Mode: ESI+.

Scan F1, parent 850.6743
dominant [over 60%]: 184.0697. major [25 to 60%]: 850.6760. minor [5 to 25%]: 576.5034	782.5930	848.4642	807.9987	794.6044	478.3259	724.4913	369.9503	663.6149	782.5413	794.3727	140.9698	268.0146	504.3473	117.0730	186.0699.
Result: Ion formula probably C50H93NO7P+. This scan alone may not settle the call. Observed at 8.8 min.

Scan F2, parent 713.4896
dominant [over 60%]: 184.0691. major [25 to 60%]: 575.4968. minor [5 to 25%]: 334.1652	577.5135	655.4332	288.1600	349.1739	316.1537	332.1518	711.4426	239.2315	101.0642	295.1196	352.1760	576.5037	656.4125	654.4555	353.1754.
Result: Ion formula probably C38H75KO7P+. This ion alone may not settle the call. Observed at 9.4 min.

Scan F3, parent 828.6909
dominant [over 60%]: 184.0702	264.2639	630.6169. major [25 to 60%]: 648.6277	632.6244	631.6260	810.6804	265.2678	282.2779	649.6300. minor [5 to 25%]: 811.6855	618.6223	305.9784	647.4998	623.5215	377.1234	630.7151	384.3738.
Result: Mass differences fit H2O to 810.6804, C6H12O6 to 648.6277. No formula scored well. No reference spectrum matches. Observed at 10.6 min.

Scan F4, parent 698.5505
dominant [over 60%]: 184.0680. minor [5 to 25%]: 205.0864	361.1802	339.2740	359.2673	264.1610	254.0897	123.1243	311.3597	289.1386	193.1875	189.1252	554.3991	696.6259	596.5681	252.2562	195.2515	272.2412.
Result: Ion formula probably C40H76NO8+. This scan alone may not settle the call. Some main peaks are unassigned, so the spectrum may be mixed. Observed at 10.8 min.

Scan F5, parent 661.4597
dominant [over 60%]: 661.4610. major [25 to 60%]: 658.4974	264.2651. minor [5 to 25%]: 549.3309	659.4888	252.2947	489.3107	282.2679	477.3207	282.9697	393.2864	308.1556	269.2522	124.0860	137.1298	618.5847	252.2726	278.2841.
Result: Ion formula probably C37H66NaO8+. This ion alone may not settle the call. Observed at 11.3 min.

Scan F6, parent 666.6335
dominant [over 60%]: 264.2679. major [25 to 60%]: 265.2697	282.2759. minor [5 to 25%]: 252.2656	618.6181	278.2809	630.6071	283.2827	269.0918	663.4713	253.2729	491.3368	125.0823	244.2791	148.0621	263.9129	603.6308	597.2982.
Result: Ion formula probably C42H84NO4+. This scan alone may not settle the call. Some main peaks are unassigned, so the spectrum may be mixed. Observed at 11.3 min.

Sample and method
Source given for the study: Homo sapiens
Instrument: maXis
Preparation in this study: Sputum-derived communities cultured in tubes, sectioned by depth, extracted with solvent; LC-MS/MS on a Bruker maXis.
Material: sputum culture section
Treatment: untreated
Study: 3D WinCF Tubes
Accession: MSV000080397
